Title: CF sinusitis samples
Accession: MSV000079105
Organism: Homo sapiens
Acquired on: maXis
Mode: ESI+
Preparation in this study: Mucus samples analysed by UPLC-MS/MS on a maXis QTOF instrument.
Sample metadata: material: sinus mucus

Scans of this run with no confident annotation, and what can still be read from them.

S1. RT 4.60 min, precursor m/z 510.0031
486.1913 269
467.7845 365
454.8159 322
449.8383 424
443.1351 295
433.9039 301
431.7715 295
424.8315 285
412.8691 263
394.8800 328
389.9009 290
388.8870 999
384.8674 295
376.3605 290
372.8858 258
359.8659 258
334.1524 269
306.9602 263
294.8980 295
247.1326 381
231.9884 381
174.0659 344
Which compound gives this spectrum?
Reads as inorganic or metal-containing ion.

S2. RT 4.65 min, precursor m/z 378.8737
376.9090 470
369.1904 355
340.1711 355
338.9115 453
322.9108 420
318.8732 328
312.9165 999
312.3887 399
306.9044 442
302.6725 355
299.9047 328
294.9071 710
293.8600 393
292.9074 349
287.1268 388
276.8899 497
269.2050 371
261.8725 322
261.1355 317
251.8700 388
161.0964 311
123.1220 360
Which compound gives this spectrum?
Ion formula probably C12H5BrNaO4S2+. Much of the strong signal is not assigned to this ion.

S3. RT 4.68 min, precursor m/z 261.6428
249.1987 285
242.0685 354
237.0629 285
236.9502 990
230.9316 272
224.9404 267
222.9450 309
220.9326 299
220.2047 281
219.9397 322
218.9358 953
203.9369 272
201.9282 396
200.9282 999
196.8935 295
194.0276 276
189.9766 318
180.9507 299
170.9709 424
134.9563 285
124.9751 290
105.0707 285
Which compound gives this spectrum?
No confident match or formula.

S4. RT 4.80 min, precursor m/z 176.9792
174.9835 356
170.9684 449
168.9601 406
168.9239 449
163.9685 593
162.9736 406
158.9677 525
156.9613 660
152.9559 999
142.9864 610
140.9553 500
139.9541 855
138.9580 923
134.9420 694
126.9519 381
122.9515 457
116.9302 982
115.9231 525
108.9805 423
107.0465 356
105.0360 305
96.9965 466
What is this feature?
Reads as inorganic or metal-containing ion.

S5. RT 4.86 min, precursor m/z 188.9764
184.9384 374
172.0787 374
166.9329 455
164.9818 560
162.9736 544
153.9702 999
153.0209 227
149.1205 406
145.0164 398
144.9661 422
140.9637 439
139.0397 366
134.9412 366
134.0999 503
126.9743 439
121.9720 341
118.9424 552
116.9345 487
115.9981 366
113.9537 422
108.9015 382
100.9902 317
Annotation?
Reads as inorganic or metal-containing ion.

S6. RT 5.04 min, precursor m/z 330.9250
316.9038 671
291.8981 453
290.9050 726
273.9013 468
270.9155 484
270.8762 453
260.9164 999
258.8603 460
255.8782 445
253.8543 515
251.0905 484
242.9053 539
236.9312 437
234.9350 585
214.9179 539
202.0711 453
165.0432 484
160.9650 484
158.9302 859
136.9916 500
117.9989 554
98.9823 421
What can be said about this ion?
Reads as inorganic or metal-containing ion.

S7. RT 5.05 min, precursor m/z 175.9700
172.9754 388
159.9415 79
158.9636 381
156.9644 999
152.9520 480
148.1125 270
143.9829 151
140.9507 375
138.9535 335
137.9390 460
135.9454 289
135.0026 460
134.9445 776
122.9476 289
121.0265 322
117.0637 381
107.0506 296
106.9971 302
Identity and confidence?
Reads as inorganic or metal-containing ion.

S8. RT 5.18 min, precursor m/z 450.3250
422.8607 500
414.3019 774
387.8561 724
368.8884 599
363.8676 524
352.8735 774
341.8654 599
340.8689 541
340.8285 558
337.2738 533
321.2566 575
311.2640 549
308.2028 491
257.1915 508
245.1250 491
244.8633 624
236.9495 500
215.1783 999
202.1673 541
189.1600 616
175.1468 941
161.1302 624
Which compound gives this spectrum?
Ion formula probably C26H44NO5+. Much of the strong signal is not assigned to this ion.

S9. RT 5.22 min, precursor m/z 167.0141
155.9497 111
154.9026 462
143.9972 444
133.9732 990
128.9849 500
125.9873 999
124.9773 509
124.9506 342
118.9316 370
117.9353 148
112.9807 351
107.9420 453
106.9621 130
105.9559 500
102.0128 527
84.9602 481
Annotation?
Reads as inorganic or metal-containing ion.

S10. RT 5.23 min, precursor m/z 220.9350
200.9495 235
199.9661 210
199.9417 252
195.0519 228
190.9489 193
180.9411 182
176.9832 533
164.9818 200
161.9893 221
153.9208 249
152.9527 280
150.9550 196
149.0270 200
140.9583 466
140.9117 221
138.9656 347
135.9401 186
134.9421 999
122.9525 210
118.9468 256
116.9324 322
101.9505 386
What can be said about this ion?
Reads as inorganic or metal-containing ion.

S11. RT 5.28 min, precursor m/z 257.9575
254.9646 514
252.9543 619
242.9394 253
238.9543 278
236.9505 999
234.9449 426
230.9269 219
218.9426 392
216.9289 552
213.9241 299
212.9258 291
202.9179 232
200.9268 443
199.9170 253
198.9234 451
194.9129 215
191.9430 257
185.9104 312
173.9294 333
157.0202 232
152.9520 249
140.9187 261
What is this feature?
Reads as inorganic or metal-containing ion.

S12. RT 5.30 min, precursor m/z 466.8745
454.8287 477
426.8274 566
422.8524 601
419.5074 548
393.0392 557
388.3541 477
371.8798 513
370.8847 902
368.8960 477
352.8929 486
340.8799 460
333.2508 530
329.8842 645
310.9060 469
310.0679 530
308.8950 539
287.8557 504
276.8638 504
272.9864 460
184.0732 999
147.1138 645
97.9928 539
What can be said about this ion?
Reads as inorganic or metal-containing ion.

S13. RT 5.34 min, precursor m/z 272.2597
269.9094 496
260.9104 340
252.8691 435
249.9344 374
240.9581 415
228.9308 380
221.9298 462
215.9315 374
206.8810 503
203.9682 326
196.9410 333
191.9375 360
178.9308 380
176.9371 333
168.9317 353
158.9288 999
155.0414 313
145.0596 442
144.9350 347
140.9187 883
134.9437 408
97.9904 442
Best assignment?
Unassigned.

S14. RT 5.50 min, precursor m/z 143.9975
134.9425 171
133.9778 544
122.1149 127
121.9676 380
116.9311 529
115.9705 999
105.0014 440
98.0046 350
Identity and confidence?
Reads as inorganic or metal-containing ion.

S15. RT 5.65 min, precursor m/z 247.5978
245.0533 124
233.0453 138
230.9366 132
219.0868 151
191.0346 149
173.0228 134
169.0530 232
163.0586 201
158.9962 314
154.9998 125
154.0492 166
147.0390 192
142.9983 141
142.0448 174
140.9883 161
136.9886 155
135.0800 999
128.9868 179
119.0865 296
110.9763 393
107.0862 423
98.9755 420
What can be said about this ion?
Unassigned.

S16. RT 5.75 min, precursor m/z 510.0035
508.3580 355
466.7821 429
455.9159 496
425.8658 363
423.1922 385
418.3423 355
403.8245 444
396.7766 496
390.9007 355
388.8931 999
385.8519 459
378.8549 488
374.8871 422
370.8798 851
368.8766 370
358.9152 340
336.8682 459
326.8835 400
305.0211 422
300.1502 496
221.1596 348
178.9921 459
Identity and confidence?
Reads as inorganic or metal-containing ion.

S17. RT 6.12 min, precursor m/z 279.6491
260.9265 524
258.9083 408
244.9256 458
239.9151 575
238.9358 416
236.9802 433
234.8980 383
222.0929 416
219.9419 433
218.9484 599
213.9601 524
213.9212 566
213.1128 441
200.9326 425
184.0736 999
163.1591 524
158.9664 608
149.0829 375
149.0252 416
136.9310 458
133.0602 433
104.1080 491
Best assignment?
Reads as inorganic or metal-containing ion.

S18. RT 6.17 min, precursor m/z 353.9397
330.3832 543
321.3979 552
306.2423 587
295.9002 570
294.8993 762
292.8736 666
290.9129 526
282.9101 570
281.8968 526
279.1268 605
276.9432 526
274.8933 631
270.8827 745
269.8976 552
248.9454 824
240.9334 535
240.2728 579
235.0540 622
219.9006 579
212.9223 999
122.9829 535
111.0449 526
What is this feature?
Reads as inorganic or metal-containing ion.

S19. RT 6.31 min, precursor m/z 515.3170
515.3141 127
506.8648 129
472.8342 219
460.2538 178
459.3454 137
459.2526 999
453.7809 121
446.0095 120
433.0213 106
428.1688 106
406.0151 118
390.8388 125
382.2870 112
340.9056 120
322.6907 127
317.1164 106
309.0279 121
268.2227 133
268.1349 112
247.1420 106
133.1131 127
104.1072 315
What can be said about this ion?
Losses from the precursor: C4H8 to 459.2526.

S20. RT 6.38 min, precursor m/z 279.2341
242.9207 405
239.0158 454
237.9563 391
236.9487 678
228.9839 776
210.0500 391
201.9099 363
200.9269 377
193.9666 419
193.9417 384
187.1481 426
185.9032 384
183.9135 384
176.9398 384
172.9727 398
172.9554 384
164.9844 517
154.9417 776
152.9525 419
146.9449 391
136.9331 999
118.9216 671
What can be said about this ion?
Ion formula probably C18H31O2+. Much of the strong signal is not assigned to this ion.

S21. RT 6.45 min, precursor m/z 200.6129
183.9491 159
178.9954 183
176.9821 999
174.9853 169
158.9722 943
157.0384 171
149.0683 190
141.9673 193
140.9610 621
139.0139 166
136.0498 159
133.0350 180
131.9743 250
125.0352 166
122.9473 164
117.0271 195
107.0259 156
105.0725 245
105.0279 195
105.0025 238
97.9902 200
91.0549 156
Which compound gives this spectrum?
Unassigned.

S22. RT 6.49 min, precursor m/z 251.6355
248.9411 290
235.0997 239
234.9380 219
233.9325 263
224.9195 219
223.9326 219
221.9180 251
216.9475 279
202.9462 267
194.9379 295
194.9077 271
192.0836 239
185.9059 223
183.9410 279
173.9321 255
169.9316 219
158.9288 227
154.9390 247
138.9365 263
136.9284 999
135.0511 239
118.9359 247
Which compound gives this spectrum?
Reads as inorganic or metal-containing ion.
